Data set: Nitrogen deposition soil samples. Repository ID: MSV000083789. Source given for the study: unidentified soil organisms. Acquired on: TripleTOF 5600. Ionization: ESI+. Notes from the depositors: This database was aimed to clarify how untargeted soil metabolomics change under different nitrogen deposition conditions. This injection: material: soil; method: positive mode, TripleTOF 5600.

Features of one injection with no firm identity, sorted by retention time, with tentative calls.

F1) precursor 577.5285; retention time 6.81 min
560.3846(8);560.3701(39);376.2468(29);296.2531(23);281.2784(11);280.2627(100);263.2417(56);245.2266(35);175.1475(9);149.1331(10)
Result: Best ion formula, uncertain: C36H69N2O3+. This ion alone may not settle the call. Some main peaks are unassigned, so the spectrum may be mixed.

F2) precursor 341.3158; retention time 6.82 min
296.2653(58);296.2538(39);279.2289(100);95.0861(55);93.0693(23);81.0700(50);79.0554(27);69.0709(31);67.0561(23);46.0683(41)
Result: Best ion formula, uncertain: C20H41N2O2+. This scan alone may not settle the call.

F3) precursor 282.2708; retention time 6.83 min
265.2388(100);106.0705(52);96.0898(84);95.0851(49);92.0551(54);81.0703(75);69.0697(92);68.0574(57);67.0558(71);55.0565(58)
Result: Best ion formula, uncertain: C18H34NO+. The selected precursor is its M+2 isotope peak.

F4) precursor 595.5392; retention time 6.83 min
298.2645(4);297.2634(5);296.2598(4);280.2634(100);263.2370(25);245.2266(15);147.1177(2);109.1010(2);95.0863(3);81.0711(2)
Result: Best ion formula, uncertain: C36H71N2O4+.
Assigned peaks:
- m/z 296.2598 C18H34NO2+
- m/z 280.2634 C18H34NO+
- m/z 263.2370 C18H31O+
- m/z 245.2266 C18H29+

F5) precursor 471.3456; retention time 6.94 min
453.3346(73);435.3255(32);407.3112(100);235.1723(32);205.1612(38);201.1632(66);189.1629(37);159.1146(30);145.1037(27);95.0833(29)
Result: Composition C30H47O4+; not identified further. Some main peaks are unassigned, so the spectrum may be mixed.

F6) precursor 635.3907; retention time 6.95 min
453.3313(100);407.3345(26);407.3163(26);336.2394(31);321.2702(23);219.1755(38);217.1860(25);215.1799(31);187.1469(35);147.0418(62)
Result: Composition C39H55O7+; not identified further. This scan alone may not settle the call.

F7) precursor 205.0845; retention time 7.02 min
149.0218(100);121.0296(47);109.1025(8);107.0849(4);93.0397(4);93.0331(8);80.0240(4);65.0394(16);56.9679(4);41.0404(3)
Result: Composition C12H13O3+; not identified further.

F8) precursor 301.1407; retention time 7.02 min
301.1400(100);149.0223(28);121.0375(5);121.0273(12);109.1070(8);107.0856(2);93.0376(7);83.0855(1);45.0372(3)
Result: [M+Na]+ of C16H22O4; a weak lead is Dibutyl phthalate, CCCCOC(=O)c1ccccc1C(=O)OCCCC or something close to it. Likely class: Benzene and substituted derivatives.
Chance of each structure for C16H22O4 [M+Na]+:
- Dibutyl phthalate, CCCCOC(=O)c1ccccc1C(=O)OCCCC: 52%
- Diisobutyl phthalate, CC(C)COC(=O)c1ccccc1C(=O)OCC(C)C: 18%
- Dibutyl terephthalate, CCCCOC(=O)c1ccc(C(=O)OCCCC)cc1: 4%
- MEHP, CCCCC(CC)COC(=O)c1ccccc1C(=O)O: 4%
- other: 22%
Assigned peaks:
- m/z 301.1400 C16H22NaO4+ (precursor)
- m/z 107.0856 C8H11+
